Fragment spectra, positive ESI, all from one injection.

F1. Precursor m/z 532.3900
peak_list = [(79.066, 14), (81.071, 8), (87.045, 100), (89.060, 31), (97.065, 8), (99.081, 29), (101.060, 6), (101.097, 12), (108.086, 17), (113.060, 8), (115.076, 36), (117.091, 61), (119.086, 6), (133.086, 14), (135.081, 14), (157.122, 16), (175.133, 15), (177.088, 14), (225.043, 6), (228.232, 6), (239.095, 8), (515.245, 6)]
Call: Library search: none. No formula scored well. Low-mass fragments fit 119.086 C9H11+, 117.091 C6H13O2+, 115.076 C6H11O2+, 113.060 C6H9O2+, 101.097 C6H13O+, 101.060 C5H9O2+, 99.081 C6H11O+, 97.065 C6H9O+, 89.060 C4H9O2+, 87.045 C4H7O2+, 81.071 C6H9+. Retention time: 30.3 min.

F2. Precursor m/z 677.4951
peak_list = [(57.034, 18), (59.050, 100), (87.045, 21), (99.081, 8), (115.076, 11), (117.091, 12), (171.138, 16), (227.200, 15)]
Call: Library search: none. No formula scored well. Low-mass fragments fit 117.091 C6H13O2+, 115.076 C6H11O2+, 99.081 C6H11O+, 87.045 C4H7O2+, 59.050 C3H7O+. Retention time: 30.3 min.

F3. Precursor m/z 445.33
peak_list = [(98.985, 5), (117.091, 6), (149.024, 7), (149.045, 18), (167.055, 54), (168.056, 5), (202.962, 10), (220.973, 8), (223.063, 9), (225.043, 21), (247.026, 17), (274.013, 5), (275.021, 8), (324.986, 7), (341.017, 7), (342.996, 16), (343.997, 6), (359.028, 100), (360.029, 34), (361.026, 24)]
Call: Reads as siloxane background ion. Retention time: 30.3 min.

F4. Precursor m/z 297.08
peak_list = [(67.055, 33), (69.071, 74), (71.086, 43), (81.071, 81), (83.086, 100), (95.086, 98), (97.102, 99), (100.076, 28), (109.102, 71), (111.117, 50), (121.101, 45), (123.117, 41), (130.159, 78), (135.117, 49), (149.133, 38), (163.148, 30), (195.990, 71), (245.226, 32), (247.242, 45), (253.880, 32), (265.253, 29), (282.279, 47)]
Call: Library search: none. No formula scored well. Low-mass fragments fit 135.117 C10H15+, 123.117 C9H15+, 121.101 C9H13+, 111.117 C8H15+, 109.102 C8H13+, 97.102 C7H13+, 95.086 C7H11+, 83.086 C6H11+, 81.071 C6H9+, 71.086 C5H11+, 69.071 C5H9+, 67.055 C5H7+. Retention time: 30.3 min.

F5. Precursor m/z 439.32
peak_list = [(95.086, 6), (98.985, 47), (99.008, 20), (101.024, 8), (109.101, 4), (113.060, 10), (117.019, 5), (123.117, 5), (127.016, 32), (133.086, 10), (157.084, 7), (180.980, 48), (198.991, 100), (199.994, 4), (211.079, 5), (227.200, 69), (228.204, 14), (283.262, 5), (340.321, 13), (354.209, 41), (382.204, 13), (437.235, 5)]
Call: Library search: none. No formula scored well. Low-mass fragments fit 123.117 C9H15+, 113.060 C6H9O2+, 101.024 C4H5O3+, 99.008 C4H3O3+, 95.086 C7H11+. Retention time: 30.3 min.

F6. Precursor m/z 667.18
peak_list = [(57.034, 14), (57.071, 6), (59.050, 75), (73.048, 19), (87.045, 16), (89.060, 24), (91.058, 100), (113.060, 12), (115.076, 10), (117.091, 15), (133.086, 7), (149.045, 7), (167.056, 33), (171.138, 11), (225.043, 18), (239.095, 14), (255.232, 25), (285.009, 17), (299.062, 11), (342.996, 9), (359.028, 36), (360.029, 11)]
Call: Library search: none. No formula scored well. Low-mass fragments fit 117.091 C6H13O2+, 115.076 C6H11O2+, 113.060 C6H9O2+, 89.060 C4H9O2+, 87.045 C4H7O2+, 59.050 C3H7O+. Retention time: 30.3 min.

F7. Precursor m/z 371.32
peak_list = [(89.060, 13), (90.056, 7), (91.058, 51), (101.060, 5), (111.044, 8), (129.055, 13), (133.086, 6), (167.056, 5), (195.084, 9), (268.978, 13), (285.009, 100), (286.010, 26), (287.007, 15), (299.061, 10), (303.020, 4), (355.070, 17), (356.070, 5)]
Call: Reads as siloxane background ion. Retention time: 30.3 min.

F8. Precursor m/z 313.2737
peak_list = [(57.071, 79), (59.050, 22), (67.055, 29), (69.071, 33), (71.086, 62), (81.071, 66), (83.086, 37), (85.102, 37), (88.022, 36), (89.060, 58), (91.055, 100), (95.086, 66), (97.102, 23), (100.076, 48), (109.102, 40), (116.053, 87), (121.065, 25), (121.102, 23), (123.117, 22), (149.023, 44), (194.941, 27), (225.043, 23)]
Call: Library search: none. No formula scored well. Low-mass fragments fit 123.117 C9H15+, 109.102 C8H13+, 100.076 C5H10NO+, 97.102 C7H13+, 95.086 C7H11+, 91.055 C7H7+, 89.060 C4H9O2+, 85.102 C6H13+, 83.086 C6H11+, 81.071 C6H9+, 71.086 C5H11+, 69.071 C5H9+, 67.055 C5H7+. Retention time: 30.3 min.

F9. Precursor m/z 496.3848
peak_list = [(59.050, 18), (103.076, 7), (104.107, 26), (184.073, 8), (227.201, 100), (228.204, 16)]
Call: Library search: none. No formula scored well. Low-mass fragments fit 104.107 C5H14NO+, 103.076 C5H11O2+, 59.050 C3H7O+. Retention time: 30.3 min.

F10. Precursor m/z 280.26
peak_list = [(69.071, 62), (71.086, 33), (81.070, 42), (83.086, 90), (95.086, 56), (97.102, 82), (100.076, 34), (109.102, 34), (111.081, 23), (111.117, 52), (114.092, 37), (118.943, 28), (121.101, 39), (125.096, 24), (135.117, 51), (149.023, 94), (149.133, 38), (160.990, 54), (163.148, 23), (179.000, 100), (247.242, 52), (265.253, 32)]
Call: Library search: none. No formula scored well. Low-mass fragments fit 71.086 C5H11+, 69.071 C5H9+. Retention time: 30.3 min.

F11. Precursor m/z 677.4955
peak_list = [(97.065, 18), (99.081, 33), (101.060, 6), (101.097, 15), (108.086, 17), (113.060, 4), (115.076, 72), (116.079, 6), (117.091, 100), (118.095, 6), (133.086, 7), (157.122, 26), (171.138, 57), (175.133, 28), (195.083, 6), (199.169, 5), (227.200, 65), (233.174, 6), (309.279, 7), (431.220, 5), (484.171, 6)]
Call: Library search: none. No formula scored well. Low-mass fragments fit 117.091 C6H13O2+, 115.076 C6H11O2+, 101.097 C6H13O+, 101.060 C5H9O2+, 99.081 C6H11O+, 97.065 C6H9O+. Retention time: 30.4 min.

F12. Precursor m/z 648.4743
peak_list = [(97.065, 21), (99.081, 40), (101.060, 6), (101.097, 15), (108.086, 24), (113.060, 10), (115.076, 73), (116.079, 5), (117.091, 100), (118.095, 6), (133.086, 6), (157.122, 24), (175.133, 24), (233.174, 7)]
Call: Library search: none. No formula scored well. Low-mass fragments fit 117.091 C6H13O2+, 115.076 C6H11O2+, 113.060 C6H9O2+, 101.097 C6H13O+, 101.060 C5H9O2+, 99.081 C6H11O+, 97.065 C6H9O+. Retention time: 30.4 min.

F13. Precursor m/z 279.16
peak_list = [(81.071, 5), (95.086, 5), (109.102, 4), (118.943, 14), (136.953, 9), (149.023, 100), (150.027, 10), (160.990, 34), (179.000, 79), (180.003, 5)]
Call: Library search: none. No formula scored well. Low-mass fragments fit 95.086 C7H11+, 81.071 C6H9+. Retention time: 30.4 min.

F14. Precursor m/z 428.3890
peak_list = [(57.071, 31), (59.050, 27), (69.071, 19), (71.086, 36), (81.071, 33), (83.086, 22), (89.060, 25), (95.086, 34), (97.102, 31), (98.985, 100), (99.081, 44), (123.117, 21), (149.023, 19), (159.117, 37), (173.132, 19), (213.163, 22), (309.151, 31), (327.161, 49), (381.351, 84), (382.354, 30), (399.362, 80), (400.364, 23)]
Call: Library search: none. No formula scored well. Low-mass fragments fit 123.117 C9H15+, 99.081 C6H11O+, 97.102 C7H13+, 95.086 C7H11+, 89.060 C4H9O2+, 83.086 C6H11+, 81.071 C6H9+, 71.086 C5H11+, 69.071 C5H9+, 57.071 C4H9+. Retention time: 30.4 min.

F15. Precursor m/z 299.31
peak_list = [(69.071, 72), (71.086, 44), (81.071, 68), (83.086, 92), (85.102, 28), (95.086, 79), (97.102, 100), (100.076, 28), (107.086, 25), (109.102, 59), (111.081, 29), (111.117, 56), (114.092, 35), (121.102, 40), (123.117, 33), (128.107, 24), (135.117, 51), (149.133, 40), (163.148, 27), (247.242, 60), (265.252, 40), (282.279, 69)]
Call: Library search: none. No formula scored well. Low-mass fragments fit 97.102 C7H13+, 95.086 C7H11+, 85.102 C6H13+, 83.086 C6H11+, 81.071 C6H9+, 71.086 C5H11+, 69.071 C5H9+. Retention time: 30.4 min.

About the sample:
Sample origin: Theonella swinhoei
Instrument: Q Exactive
Material: whole sponge
Strain: yellow chemotype
Dataset: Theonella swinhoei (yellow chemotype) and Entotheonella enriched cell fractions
